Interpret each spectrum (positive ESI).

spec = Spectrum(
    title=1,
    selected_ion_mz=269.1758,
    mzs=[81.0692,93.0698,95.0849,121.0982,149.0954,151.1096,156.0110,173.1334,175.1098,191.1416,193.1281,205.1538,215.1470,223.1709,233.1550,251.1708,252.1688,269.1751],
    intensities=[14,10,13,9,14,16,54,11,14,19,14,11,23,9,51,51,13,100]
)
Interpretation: Main product ions: 233.1550 C15H21O2+, 191.1416 C13H19O+. Ion formula probably C15H25O4+. tR 2.3 min.

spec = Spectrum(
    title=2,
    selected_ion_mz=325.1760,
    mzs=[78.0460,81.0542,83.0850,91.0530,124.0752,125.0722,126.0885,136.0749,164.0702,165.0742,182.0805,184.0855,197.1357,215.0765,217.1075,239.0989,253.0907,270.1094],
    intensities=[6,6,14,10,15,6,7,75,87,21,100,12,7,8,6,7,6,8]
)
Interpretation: Ion formula probably C16H25N2O5+. This scan alone may not settle the call. Confidence 0.73. tR 2.5 min.

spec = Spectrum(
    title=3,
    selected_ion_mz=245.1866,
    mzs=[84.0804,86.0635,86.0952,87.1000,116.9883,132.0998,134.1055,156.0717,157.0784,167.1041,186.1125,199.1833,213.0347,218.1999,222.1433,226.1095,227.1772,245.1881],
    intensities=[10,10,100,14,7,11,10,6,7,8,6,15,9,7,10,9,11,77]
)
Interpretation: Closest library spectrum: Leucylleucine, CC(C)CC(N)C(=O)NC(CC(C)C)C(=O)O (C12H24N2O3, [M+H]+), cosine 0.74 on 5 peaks; too weak to name it. Ranked ion formulas (unconfirmed): C12H25N2O3+, score 0.70. The first would be C12H24N2O3 as [M+H]+. Under C12H25N2O3+: fragments: 186.1125 C9H16NO3+, 86.0952 C5H12N+, 84.0804 C5H10N+. tR 2.1 min.

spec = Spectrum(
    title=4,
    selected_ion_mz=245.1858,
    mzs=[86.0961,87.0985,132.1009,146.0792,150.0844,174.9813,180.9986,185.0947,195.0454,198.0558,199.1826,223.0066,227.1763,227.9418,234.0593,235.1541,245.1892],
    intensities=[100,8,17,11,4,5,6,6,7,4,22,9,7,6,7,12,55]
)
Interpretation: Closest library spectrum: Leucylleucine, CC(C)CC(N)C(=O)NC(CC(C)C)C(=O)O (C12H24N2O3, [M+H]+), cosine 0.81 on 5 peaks; too weak to name it. Ranked ion formulas (unconfirmed): C12H25N2O3+, score 0.81. The first would be C12H24N2O3 as [M+H]+. Low-mass fragments fit 86.0961 C5H12N+. tR 2.1 min.

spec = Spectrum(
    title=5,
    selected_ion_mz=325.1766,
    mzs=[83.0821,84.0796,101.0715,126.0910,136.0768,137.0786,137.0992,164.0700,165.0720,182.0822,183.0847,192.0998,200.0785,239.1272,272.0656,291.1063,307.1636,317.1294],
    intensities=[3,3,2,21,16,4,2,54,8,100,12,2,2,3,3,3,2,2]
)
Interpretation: Ion formula probably C16H25N2O5+. This scan alone may not settle the call. Confidence 0.71. tR 2.5 min.

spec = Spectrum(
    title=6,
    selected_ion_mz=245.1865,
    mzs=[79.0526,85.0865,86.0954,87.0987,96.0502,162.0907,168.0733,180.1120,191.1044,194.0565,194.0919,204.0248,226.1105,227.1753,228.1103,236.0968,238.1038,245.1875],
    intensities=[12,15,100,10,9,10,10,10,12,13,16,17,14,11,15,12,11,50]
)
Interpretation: Fragment formulas: 227.1753 C12H23N2O2+, 86.0954 C5H12N+. Ion C12H25N2O3+, likely [M+H]+ of C12H24N2O3; structure open. tR 2.2 min.

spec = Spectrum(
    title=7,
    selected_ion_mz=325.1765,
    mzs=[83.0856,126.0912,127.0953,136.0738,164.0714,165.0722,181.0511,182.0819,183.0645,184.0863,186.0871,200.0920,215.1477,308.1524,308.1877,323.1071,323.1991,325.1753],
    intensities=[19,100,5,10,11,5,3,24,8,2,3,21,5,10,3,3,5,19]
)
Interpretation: Peaks explained: 200.0920 C9H14NO4+, 183.0645 C9H11O4+, 182.0819 C9H12NO3+, 164.0714 C9H10NO2+, 126.0912 C7H12NO+, 83.0856 C6H11+. Ion formula probably C16H25N2O5+. Confidence 0.58. tR 2.6 min.

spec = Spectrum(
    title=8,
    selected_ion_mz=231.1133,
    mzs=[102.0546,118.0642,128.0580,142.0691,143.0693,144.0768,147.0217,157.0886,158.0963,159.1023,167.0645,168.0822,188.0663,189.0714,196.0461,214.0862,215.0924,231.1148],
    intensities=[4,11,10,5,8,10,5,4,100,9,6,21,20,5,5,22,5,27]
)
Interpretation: [M+H]+ of C13H14N2O2, probably Tetrahydroharman-3-carboxylic acid, CC1NC(C(=O)O)Cc2c1[nH]c1ccccc21. Class: Harmala alkaloids. This scan alone may not settle the call. Confidence 0.80. tR 2.2 min.
Ranked candidates for C13H14N2O2 [M+H]+: Tetrahydroharman-3-carboxylic acid, CC1NC(C(=O)O)Cc2c1[nH]c1ccccc21, p=80% | something else, p=20%

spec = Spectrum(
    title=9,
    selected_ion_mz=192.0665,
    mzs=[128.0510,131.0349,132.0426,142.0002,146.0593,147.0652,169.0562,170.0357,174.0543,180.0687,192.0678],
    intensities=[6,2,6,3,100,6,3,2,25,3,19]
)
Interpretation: Tentatively (2-oxo-2,3-dihydro-1H-indol-3-yl)acetic acid, O=C(O)CC1C(O)=Nc2ccccc21 (C10H9NO3, [M+H]+). This scan alone may not settle the call. Confidence 0.57. tR 2.3 min.
Ranked candidates for C10H9NO3 [M+H]+: (2-oxo-2,3-dihydro-1H-indol-3-yl)acetic acid, O=C(O)CC1C(O)=Nc2ccccc21, p=57% | 5-hydroxyindole-3-acetic acid, O=C(O)Cc1c[nH]c2ccc(O)cc12, p=4% | something else, p=39%

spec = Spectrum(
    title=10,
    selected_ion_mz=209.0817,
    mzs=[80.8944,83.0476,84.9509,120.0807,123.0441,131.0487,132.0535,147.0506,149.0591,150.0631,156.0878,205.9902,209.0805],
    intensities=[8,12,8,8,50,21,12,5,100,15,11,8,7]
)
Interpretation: Ion formula probably C11H13O4+. This spectrum alone may not be enough to confirm it. Confidence 0.56. tR 2.3 min.
Ranked candidates: 5-(3,4-Dihydroxybenzyl)-4,5-dihydrofuran-2(3H)-one, O=C1CCC(Cc2ccc(O)c(O)c2)O1 as [M+H]+, p=18% | 4-Hydroxy-(3',4'-dihydroxyphenyl)-valeric acid, O=C(O)CCC(O)Cc1ccc(O)c(O)c1 as [M+H-H2O]+, p=6% | something else, p=76%

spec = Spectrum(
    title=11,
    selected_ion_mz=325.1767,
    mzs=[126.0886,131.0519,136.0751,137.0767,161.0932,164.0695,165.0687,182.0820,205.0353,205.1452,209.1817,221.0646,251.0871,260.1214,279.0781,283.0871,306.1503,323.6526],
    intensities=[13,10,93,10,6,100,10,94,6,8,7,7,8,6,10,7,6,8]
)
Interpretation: Fragment formulas: 182.0820 C9H12NO3+, 165.0687 C13H9+, 164.0695 C9H10NO2+, 136.0751 C8H10NO+. Ion formula probably C16H25N2O5+. Confidence 0.61. tR 2.6 min.

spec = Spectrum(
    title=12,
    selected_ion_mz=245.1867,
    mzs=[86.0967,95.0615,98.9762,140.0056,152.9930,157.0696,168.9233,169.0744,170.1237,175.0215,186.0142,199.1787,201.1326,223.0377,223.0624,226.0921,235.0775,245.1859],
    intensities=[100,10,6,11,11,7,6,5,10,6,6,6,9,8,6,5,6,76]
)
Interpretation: Ion C12H25N2O3+, likely [M+H]+ of C12H24N2O3; structure open. Confidence 0.71. tR 2.2 min.
Ranked candidates for C12H24N2O3 [M+H]+: Leucylleucine, CC(C)CC(N)C(=O)NC(CC(C)C)C(=O)O, p=13% | H-Leu-Ile-OH, CCC(C)C(NC(=O)C(N)CC(C)C)C(=O)O, p=6% | something else, p=81%

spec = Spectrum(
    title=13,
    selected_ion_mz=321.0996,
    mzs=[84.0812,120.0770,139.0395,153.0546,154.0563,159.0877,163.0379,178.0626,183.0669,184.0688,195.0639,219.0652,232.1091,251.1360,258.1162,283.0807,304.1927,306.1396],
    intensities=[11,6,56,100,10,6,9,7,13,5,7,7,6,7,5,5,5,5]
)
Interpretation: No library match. Formula: undetermined. Low-mass fragments fit 139.0395 C7H7O3+, 84.0812 C5H10N+. tR 2.4 min.

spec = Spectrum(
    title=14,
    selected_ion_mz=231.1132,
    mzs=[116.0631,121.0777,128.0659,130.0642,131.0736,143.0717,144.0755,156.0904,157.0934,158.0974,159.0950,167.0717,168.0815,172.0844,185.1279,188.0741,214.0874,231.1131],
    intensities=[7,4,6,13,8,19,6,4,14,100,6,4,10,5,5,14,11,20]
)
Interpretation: The ion is C13H15N2O2+. This scan alone may not settle the call. tR 2.2 min.

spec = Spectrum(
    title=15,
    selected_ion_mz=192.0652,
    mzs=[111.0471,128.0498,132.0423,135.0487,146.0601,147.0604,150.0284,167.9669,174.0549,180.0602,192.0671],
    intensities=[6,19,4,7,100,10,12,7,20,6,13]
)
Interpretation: Fragment formulas: 174.0549 C10H8NO2+, 146.0601 C9H8NO+, 128.0498 C9H6N+. [M+H]+ of C10H9NO3, probably (2-oxo-2,3-dihydro-1H-indol-3-yl)acetic acid, O=C(O)CC1C(O)=Nc2ccccc21. Class: Indoles and derivatives. Confidence 0.76. tR 2.3 min.
Ranked candidates for C10H9NO3 [M+H]+: (2-oxo-2,3-dihydro-1H-indol-3-yl)acetic acid, O=C(O)CC1C(O)=Nc2ccccc21, p=76% | 4-hydroxy-1,2-dihydroquinoline-2-carboxylic acid, O=C(O)C1C=C(O)c2ccccc2N1, p=3% | something else, p=21%
